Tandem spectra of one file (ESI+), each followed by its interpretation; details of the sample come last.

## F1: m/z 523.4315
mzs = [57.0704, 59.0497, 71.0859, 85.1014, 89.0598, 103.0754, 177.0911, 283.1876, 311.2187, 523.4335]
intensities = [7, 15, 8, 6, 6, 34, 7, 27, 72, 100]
Low-mass fragments fit 89.0598 C4H9O2+, 85.1014 C6H13+, 71.0859 C5H11+, 59.0497 C3H7O+, 57.0704 C4H9+. Observed at 391 s.

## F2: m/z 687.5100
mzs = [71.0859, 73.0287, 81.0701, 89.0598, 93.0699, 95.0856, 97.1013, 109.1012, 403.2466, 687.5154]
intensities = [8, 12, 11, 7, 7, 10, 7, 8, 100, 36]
Low-mass fragments fit 109.1012 C8H13+, 97.1013 C7H13+, 95.0856 C7H11+, 93.0699 C7H9+, 89.0598 C4H9O2+, 81.0701 C6H9+, 73.0287 C3H5O2+, 71.0859 C5H11+. Formula candidates: C42H72O5P+ (96% of fragment height). Observed at 392 s.

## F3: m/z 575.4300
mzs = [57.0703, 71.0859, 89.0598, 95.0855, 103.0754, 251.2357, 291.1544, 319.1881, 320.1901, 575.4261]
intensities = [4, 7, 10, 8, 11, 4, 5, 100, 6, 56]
Ion formula probably C33H60NaO6+. Estimated probability 0.51. Observed at 392 s.
Peak formulas, by exact mass: m/z 71.0859 C5H11+; m/z 95.0855 C7H11+; m/z 103.0754 C5H11O2+; m/z 319.1881 C17H28NaO4+; m/z 575.4261 C33H60NaO6+ (precursor)

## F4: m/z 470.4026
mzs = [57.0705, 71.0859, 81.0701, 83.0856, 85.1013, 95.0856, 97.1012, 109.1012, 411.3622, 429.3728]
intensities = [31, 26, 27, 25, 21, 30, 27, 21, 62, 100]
Low-mass fragments fit 109.1012 C8H13+, 97.1012 C7H13+, 95.0856 C7H11+, 85.1013 C6H13+, 83.0856 C6H11+, 81.0701 C6H9+, 71.0859 C5H11+, 57.0705 C4H9+. Observed at 393 s.

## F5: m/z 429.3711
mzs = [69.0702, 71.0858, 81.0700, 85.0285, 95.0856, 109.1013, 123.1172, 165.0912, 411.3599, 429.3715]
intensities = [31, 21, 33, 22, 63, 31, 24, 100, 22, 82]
[M+H]+ of C29H48O2; a weak lead is CCC(CCC(C)C1CCC2C3C(=O)C=C4CC(O)CCC4(C)C3CCC12C)C(C)C or something close to it. Estimated probability 0.50. Observed at 394 s.
Peak formulas, by exact mass: m/z 69.0702 C5H9+; m/z 71.0858 C5H11+; m/z 81.0700 C6H9+; m/z 85.0285 C4H5O2+; m/z 95.0856 C7H11+; m/z 109.1013 C8H13+; m/z 123.1172 C9H15+; m/z 165.0912 C10H13O2+; m/z 429.3715 C29H49O2+ (precursor)
Candidates for C29H48O2 [M+H]+, with the chance of each: CCC(CCC(C)C1CCC2C3C(=O)C=C4CC(O)CCC4(C)C3CCC12C)C(C)C (38%); Stigmastane-3,6-dione, CCC(CCC(C)C1CCC2C3CC(=O)C4CC(=O)CCC4(C)C3CCC12C)C(C)C (8%); CCC(CCC(C)C1CCC2C3C(C=O)=C4CC(O)CCC4(C)C3CCC12C)C(C)C (4%); CCC(CCC(C)C1CCC2C3C(=O)C(=O)C4CCCCC4(C)C3CCC12C)C(C)C (3%); other (47%)

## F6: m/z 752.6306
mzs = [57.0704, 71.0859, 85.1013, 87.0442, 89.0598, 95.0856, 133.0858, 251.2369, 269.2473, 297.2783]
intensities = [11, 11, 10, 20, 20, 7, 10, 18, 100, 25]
Low-mass fragments fit 95.0856 C7H11+, 89.0598 C4H9O2+, 87.0442 C4H7O2+, 85.1013 C6H13+, 71.0859 C5H11+, 57.0704 C4H9+. Commonly read as 89.0598 (polyethylene glycol unit), though other structures fit. Observed at 394 s.

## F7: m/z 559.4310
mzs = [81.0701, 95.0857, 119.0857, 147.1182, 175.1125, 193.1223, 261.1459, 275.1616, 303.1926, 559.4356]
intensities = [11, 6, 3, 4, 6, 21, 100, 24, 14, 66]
Ion formula probably C33H60NaO5+. This scan alone may not settle the call. Estimated probability 0.69. Observed at 395 s.
Peak formulas, by exact mass: m/z 81.0701 C6H9+; m/z 95.0857 C7H11+; m/z 175.1125 C12H15O+; m/z 193.1223 C12H17O2+; m/z 261.1459 C14H22NaO3+; m/z 275.1616 C15H24NaO3+; m/z 303.1926 C17H28NaO3+; m/z 559.4356 C33H60NaO5+ (precursor)

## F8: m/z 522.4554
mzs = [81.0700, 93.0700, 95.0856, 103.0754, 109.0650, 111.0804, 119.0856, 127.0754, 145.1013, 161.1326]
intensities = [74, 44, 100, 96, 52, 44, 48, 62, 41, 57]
Low-mass fragments fit 161.1326 C12H17+, 145.1013 C11H13+, 119.0856 C9H11+, 109.0650 C7H9O+, 95.0856 C7H11+, 93.0700 C7H9+, 81.0700 C6H9+. Observed at 396 s.

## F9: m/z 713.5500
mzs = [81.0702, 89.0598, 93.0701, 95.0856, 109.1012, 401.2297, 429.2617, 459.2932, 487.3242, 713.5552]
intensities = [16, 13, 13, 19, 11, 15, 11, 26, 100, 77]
Low-mass fragments fit 109.1012 C8H13+, 95.0856 C7H11+, 93.0701 C7H9+, 89.0598 C4H9O2+, 81.0702 C6H9+. Observed at 396 s.

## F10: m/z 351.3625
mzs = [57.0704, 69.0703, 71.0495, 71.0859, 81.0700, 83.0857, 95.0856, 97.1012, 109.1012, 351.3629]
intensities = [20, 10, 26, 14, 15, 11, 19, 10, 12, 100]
Ion formula probably C24H47O+. Estimated probability 0.66. Observed at 397 s.
Peak formulas, by exact mass: m/z 57.0704 C4H9+; m/z 69.0703 C5H9+; m/z 71.0495 C4H7O+; m/z 71.0859 C5H11+; m/z 81.0700 C6H9+; m/z 83.0857 C6H11+; m/z 95.0856 C7H11+; m/z 97.1012 C7H13+; m/z 109.1012 C8H13+; m/z 351.3629 C24H47O+ (precursor)
Candidates for C24H48O2 [M+H-H2O]+, with the chance of each: CCCCCCCCCCCCCCCCCCCCC(=O)CCCO (in silico) (8%); CCCCCCCCCCCCCCCCCCC(O)CC(=O)CCC (in silico) (3%); other (89%)

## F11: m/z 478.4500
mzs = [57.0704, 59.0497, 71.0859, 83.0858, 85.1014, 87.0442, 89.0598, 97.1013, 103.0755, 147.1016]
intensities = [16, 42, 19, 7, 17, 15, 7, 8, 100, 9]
Low-mass fragments fit 97.1013 C7H13+, 89.0598 C4H9O2+, 87.0442 C4H7O2+, 85.1014 C6H13+, 83.0858 C6H11+, 71.0859 C5H11+, 59.0497 C3H7O+, 57.0704 C4H9+. Observed at 397 s.

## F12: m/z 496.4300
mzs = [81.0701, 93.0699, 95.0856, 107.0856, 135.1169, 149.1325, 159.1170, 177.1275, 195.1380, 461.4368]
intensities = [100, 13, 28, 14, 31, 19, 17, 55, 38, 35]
Low-mass fragments fit 159.1170 C12H15+, 149.1325 C11H17+, 107.0856 C8H11+, 95.0856 C7H11+, 93.0699 C7H9+, 81.0701 C6H9+. Observed at 398 s.

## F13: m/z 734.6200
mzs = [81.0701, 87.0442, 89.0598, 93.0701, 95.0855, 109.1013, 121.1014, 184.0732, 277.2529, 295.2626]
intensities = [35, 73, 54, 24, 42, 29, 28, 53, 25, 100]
Low-mass fragments fit 109.1013 C8H13+, 95.0855 C7H11+, 93.0701 C7H9+, 89.0598 C4H9O2+, 87.0442 C4H7O2+, 81.0701 C6H9+. Commonly read as 89.0598 (polyethylene glycol unit), though other structures fit. Observed at 400 s.

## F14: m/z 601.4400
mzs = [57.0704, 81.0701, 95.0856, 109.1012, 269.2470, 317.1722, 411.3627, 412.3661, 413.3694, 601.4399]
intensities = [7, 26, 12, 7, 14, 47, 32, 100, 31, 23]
C35H62NaO6+; most likely C35H62O6 as [M+Na]+. No structure assigned. This ion alone may not settle the call. Estimated probability 0.77. Observed at 401 s.
Peak formulas, by exact mass: m/z 57.0704 C4H9+; m/z 81.0701 C6H9+; m/z 95.0856 C7H11+; m/z 109.1012 C8H13+; m/z 269.2470 C17H33O2+; m/z 317.1722 C17H26NaO4+; m/z 411.3627 C29H47O+ (loss of C6H15NaO5); m/z 601.4399 C35H62NaO6+ (precursor)

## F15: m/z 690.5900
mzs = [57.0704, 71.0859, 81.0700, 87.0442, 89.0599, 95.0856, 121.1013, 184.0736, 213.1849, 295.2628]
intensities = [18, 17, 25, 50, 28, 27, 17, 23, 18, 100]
Formula candidates: C39H80NO8+ (96% of fragment height). Assuming C39H80NO8+: fragments: 295.2628 C19H35O2+, 213.1849 C13H25O2+, 95.0856 C7H11+, 87.0442 C4H7O2+, 81.0700 C6H9+, 71.0859 C5H11+, 57.0704 C4H9+. Observed at 402 s.

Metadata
Organism: Homo sapiens
MS platform: Q Exactive
Sample metadata: method: C18 positive ESI, Q Exactive; material: oral cavity; extract: ethanol-water (9:1); clinical group: healthy
Title: Amerindians UrbanizationGradient
Keywords: feces, urine, skin, urban
Repository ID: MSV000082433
